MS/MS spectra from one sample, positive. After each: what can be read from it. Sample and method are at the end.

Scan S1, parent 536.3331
{"ms2": [[184.0723, 100], [518.3242, 16, "C26H49NO7P+ loss of H2O"], [519.3245, 13], [184.0998, 12], [61.0367, 11], [533.3224, 11], [81.0669, 10], [422.2023, 10], [341.2503, 10], [134.1022, 10], [171.1220, 10], [237.0550, 10], [155.0056, 9], [271.1143, 9]]}
Assignment: Ion formula probably C26H51NO8P+. Class: Glycerophospholipids. Elutes at 5.6 min.

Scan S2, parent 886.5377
{"ms2": [[184.0735, 100], [886.5417, 26, "C46H81NO13P+ (precursor)"], [884.5161, 22], [537.3887, 21, "C28H58O7P+"], [868.5267, 17], [832.5200, 12], [222.0871, 12], [269.2230, 10], [329.1720, 10, "C13H30O7P+"], [376.2508, 10], [185.0726, 10], [485.2293, 9], [185.0925, 9], [443.3078, 9]]}
Assignment: Ion formula probably C46H81NO13P+. This scan alone may not settle the call. Elutes at 8.1 min.

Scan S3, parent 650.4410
{"ms2": [[184.0736, 100], [185.0802, 13, "C9H13O4+"], [339.2896, 12, "C21H39O3+"], [377.2484, 11], [287.2085, 10], [468.3330, 10, "C26H46NO6+"], [70.8763, 9], [350.2702, 9, "C21H36NO3+"], [341.2680, 8, "C20H37O4+"], [376.2412, 8], [140.0698, 7, "C7H10NO2+"], [353.7087, 7], [648.3419, 7], [125.0128, 7]]}
Assignment: Likely formula C33H64NO9P ([M+H]+, ion C33H65NO9P+). This scan alone may not settle the call. Elutes at 7.9 min.

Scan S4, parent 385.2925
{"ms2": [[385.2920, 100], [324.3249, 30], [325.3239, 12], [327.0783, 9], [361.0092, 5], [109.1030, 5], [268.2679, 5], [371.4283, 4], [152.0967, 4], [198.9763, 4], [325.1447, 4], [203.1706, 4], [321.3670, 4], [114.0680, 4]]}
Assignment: No confident match or formula. Elutes at 7.8 min.

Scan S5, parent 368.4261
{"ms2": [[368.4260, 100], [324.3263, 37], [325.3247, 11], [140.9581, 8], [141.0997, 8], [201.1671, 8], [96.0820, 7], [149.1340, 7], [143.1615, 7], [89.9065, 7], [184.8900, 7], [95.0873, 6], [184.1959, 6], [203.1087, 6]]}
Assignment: Ion formula probably C25H54N+. This scan alone may not settle the call. Elutes at 10.7 min.

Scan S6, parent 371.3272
{"ms2": [[268.2636, 100, "C17H34NO+"], [269.2664, 44], [324.3225, 12], [164.9305, 8], [188.9361, 8], [211.2032, 8], [95.0889, 8], [107.9755, 8], [194.7980, 7], [348.9832, 7], [93.0681, 7], [144.9769, 7], [269.3074, 7], [136.9346, 7]]}
Assignment: Ion formula probably C21H43N2O3+. Elutes at 6.1 min.

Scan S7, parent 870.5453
{"ms2": [[184.0739, 100], [870.5458, 19, "C46H81NO12P+ (precursor)"], [868.5300, 15], [462.2765, 9], [538.3876, 8], [537.3931, 8], [352.2219, 8], [363.2982, 7], [852.5595, 7], [185.0699, 7], [522.3565, 7, "C26H53NO7P+"], [207.9990, 7], [496.3254, 7, "C27H46NO7+"], [104.1080, 7]]}
Assignment: Ion formula probably C46H81NO12P+. Elutes at 8.1 min.

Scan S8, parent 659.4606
{"ms2": [[659.4607, 100, "C36H64N2NaO7+ (precursor)"], [599.4408, 26], [353.2082, 14], [547.3395, 13], [577.4600, 12, "C34H61N2O5+ loss of C2H3NaO2"], [417.2735, 10], [578.4601, 9], [269.1492, 8, "C13H21N2O4+"], [487.3134, 8, "C26H44N2NaO5+"], [548.3447, 8], [600.4403, 7], [551.3244, 7], [381.2766, 7], [333.1422, 5, "C15H22N2NaO5+"]]}
Assignment: Ion formula probably C36H64N2NaO7+. The call may need more than this one scan. Elutes at 9.9 min.

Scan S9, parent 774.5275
{"ms2": [[184.0729, 100], [185.0740, 15], [537.3885, 10, "C28H58O7P+"], [86.0967, 10, "C5H12N+"], [774.5286, 9, "C41H77NO10P+ (precursor)"], [504.3427, 9, "C26H51NO6P+"], [132.0042, 9], [418.3076, 8, "C22H45NO4P+"], [164.0077, 8], [215.1460, 8], [150.1125, 7, "C6H16NO3+"], [155.0107, 7, "C3H8O5P+"], [391.1369, 7], [675.6069, 7]]}
Assignment: Probably PS 35:2, C41H76NO10P, as [M+H]+. Elutes at 8.9 min.

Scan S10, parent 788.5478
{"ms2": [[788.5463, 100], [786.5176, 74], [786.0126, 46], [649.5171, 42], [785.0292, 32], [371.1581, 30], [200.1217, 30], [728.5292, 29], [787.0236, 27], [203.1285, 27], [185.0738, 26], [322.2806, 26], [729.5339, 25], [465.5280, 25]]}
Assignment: Losses from the precursor: C2H4O2 to 728.5292. Elutes at 10.7 min.

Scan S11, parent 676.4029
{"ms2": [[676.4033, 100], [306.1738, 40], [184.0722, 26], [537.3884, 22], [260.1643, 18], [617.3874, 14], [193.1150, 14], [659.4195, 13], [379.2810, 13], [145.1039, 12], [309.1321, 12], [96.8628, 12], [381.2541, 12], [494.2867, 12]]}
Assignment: Not annotated. Elutes at 8.8 min.

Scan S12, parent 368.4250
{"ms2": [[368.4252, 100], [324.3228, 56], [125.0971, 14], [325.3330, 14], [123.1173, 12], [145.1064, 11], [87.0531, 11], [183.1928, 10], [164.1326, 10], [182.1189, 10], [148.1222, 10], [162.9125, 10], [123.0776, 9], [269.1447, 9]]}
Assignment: Ion formula probably C25H54N+. This scan alone may not settle the call. Some main peaks are unassigned, so the spectrum may be mixed. Elutes at 9.6 min.

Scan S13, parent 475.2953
{"ms2": [[251.0464, 100, "C12H12O4P+"], [363.1738, 65, "C20H28O4P+"], [307.1086, 61, "C16H20O4P+"], [252.0489, 14], [308.1116, 13], [287.2662, 12], [419.2251, 12], [110.9956, 11], [171.1351, 11], [307.1663, 10], [123.1216, 10], [147.1195, 10], [332.9004, 10], [107.0830, 9]]}
Assignment: Ion formula probably C28H44O4P+. Class: Organic phosphoric acids and derivatives. Elutes at 8.7 min.
Candidates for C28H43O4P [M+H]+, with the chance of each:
CC(C)(C)CC(C)(C)c1ccc(OP(=O)(O)Oc2ccc(C(C)(C)CC(C)(C)C)cc2)cc1, p=0.20
bis(4-tert-butylphenyl) 2-ethylhexyl phosphate, CCCCC(CC)COP(=O)(Oc1ccc(C(C)(C)C)cc1)Oc1ccc(C(C)(C)C)cc1, p=0.16
bis(2,4-ditert-butylphenyl) hydrogen phosphate, CC(C)(C)c1ccc(OP(=O)(O)Oc2ccc(C(C)(C)C)cc2C(C)(C)C)c(C(C)(C)C)c1, p=0.03
something else, p=0.61

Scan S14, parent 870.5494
{"ms2": [[184.0731, 100], [537.3952, 19, "C35H53O4+"], [870.5411, 15, "C46H81NO12P+ (precursor)"], [398.2375, 12, "C17H36NO9+"], [642.3843, 10], [283.1192, 8, "C14H19O6+"], [867.5705, 8], [305.1212, 8, "C13H21O8+"], [669.9045, 8], [209.1413, 8], [695.5252, 8], [854.5560, 8], [239.2332, 8], [391.1999, 8]]}
Assignment: Ion formula probably C46H81NO12P+. Class: Glycerophospholipids. Elutes at 8.4 min.

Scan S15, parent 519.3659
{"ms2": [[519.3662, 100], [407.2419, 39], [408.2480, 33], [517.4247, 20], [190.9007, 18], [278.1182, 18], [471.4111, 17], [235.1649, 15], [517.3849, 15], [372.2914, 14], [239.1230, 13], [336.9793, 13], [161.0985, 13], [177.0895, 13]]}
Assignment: Unassigned. Elutes at 10.6 min.

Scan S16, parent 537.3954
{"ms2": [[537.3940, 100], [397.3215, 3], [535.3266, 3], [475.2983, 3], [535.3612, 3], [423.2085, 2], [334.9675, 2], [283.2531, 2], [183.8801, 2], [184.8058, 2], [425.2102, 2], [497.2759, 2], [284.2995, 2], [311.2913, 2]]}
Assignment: Ion formula probably C35H53O4+. This scan alone may not settle the call. Elutes at 9.0 min.

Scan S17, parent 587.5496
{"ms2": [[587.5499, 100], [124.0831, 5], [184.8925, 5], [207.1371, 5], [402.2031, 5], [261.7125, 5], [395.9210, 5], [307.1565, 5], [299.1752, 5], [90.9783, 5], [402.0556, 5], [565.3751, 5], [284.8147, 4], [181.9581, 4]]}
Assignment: Ion formula probably C36H72N2NaO2+. Another ion of the same compound would help confirm this. Elutes at 11.0 min.

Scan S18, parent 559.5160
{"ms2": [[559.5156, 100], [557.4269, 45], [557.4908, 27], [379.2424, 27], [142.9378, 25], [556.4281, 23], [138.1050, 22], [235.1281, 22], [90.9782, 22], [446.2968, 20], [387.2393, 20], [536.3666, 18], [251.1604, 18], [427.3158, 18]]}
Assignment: Ion formula probably C34H68N2NaO2+. Another ion of the same compound would help confirm this. Some main peaks are unassigned, so the spectrum may be mixed. Elutes at 10.7 min.

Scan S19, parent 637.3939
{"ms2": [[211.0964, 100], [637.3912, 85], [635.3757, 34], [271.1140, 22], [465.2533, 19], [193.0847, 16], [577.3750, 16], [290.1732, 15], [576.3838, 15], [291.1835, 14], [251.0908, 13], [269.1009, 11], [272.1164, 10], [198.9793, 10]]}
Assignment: Losses from the precursor: C2H4O2 to 577.3750. Elutes at 9.4 min.

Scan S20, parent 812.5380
{"ms2": [[184.0723, 100], [629.4724, 16], [812.5348, 15, "C44H79NO10P+ (precursor)"], [753.4663, 12, "C41H70O10P+ loss of C3H9N"], [185.0766, 12], [655.4814, 11], [810.5914, 9], [339.2885, 9, "C21H39O3+"], [341.3048, 9, "C21H41O3+"], [315.1940, 8], [124.9990, 8, "C2H6O4P+"], [673.5103, 7], [798.5687, 7], [156.9470, 6]]}
Assignment: Ion formula probably C44H79NO10P+. This scan alone may not settle the call. Elutes at 9.0 min.

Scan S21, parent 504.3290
{"ms2": [[504.3282, 100, "C27H47NNaO6+ (precursor)"], [236.1274, 42, "C13H18NO3+"], [444.3060, 32, "C25H43NNaO4+ loss of C2H4O2"], [332.1819, 22, "C17H27NNaO4+"], [254.1391, 20, "C13H20NO4+"], [190.1236, 17, "C12H16NO+"], [216.0992, 15, "C11H15NNaO2+"], [392.2054, 14, "C19H31NNaO6+"], [445.3114, 12], [234.1157, 11], [218.1160, 11, "C11H17NNaO2+"], [162.1279, 9, "C11H16N+"], [208.1331, 9, "C12H18NO2+"], [163.1115, 7, "C11H15O+"]]}
Assignment: Ion formula probably C27H47NNaO6+. Elutes at 8.9 min.

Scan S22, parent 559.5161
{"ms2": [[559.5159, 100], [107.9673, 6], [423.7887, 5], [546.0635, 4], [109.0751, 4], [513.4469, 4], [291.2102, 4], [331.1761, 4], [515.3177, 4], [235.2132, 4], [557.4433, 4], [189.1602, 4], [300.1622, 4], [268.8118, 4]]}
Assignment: Ion formula probably C34H68N2NaO2+. Another ion of the same compound would help confirm this. Elutes at 10.8 min.

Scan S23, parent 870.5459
{"ms2": [[184.0739, 100], [185.0734, 15], [355.1452, 13, "C21H24O3P+"], [503.0628, 11], [104.1087, 11], [870.5543, 11, "C46H81NO12P+ (precursor)"], [462.3148, 10], [867.4601, 10], [341.3024, 10], [145.0992, 10], [186.0782, 9], [630.4868, 9, "C35H69NO6P+"], [808.1877, 9], [133.1396, 9]]}
Assignment: Ion formula probably C46H81NO12P+. Class: Glycerophospholipids. Elutes at 9.0 min.

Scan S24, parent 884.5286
{"ms2": [[184.0748, 100], [884.5257, 13, "C46H79NO13P+ (precursor)"], [537.3870, 13], [185.0749, 12], [852.5424, 10], [869.5541, 10], [524.3634, 8], [341.3012, 7], [487.2712, 7, "C28H39O7+"], [498.2457, 6, "C21H41NO10P+"], [538.3848, 6, "C27H57NO7P+"], [301.1586, 6, "C22H21O+"], [666.3391, 6, "C34H53NO10P+"], [283.0291, 6]]}
Assignment: Ion formula probably C46H79NO13P+. Elutes at 7.6 min.

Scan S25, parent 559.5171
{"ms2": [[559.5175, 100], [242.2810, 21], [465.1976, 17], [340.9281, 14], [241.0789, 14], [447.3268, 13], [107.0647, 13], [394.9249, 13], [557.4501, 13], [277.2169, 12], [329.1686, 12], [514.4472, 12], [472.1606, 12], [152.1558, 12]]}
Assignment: Ion formula probably C34H68N2NaO2+. Another ion of the same compound would help confirm this. Some main peaks are unassigned, so the spectrum may be mixed. Elutes at 10.7 min.

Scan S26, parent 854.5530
{"ms2": [[184.0733, 100], [854.5578, 27, "C46H81NO11P+ (precursor)"], [852.5340, 14], [339.2045, 11, "C18H29NO5+•"], [185.0732, 8], [537.3884, 8], [538.4016, 8, "C31H57NO4P+"], [838.5781, 7], [851.5252, 7], [791.6580, 7], [92.0144, 6], [111.0836, 6], [304.8505, 6], [341.3035, 6, "C21H41O3+"]]}
Assignment: Likely formula C46H80NO11P ([M+H]+, ion C46H81NO11P+). Class: Glycerophospholipids. Elutes at 8.3 min.

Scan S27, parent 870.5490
{"ms2": [[184.0736, 100], [870.5482, 20], [185.0737, 14], [868.5419, 14], [852.5193, 13, "C46H77O12P+•"], [339.3004, 10], [343.1792, 9], [834.5281, 8, "C46H77NO10P+ loss of 2 H2O"], [294.1560, 8, "C12H24NO7+"], [104.1056, 8], [342.3109, 7], [600.3231, 7], [629.3231, 7], [430.3831, 7]]}
Assignment: Ion formula probably C46H81NO12P+. Class: Glycerophospholipids. Elutes at 7.9 min.

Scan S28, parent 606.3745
{"ms2": [[184.0737, 100], [343.3106, 17], [606.3729, 14, "C30H57NO9P+ (precursor)"], [342.3077, 12], [125.0003, 10, "C2H6O4P+"], [185.0702, 10], [155.0098, 9, "C3H8O5P+"], [244.9954, 8], [341.3078, 7], [318.0648, 7], [81.0329, 6, "C5H5O+"], [313.2705, 6], [186.0807, 6], [341.1292, 6]]}
Assignment: Ion formula probably C30H57NO9P+. Class: Glycerophospholipids. Elutes at 7.3 min.

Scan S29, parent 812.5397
{"ms2": [[184.0724, 100], [812.5380, 19, "C44H79NO10P+ (precursor)"], [185.0762, 14], [341.2993, 9], [124.9990, 9, "C2H6O4P+"], [367.2828, 8, "C22H39O4+"], [183.9229, 7], [53.0498, 7], [131.0830, 6], [515.7540, 6], [673.5037, 6], [182.9645, 6], [449.3078, 6], [517.3850, 6]]}
Assignment: Probably PC 36:5;O2, C44H78NO10P, as [M+H]+. Elutes at 8.9 min.

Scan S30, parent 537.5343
{"ms2": [[282.2788, 100, "C18H36NO+"], [283.2812, 25], [299.3044, 15, "C18H39N2O+"], [281.2951, 14, "C18H37N2+"], [256.2665, 12], [535.3890, 11], [371.1578, 8], [311.2883, 7], [236.1598, 7], [408.7876, 7], [227.1262, 6], [470.0508, 6], [192.8916, 6], [497.1857, 6]]}
Assignment: Likely formula C34H68N2O2 ([M+H]+, ion C34H69N2O2+). Elutes at 10.8 min.
Candidates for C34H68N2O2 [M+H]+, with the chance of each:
N-[2-(hexadecanoylamino)ethyl]hexadecanamide, CCCCCCCCCCCCCCCC(=O)NCCNC(=O)CCCCCCCCCCCCCCC, p=0.20
2-hexyl-N-[2-(2-hexyldecanoylamino)ethyl]decanamide, CCCCCCCCC(CCCCCC)C(=O)NCCNC(=O)C(CCCCCC)CCCCCCCC, p=0.03
something else, p=0.77

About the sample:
Organism or sample type: Mus musculus
Instrument: maXis
Study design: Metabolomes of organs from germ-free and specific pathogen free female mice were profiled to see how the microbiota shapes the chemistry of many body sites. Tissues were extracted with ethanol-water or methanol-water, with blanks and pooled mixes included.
Sex: female
Genotype: specific pathogen free
Extract: ethanol-water (9:1)
Method: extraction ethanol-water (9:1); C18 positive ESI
Health: healthy
Dataset: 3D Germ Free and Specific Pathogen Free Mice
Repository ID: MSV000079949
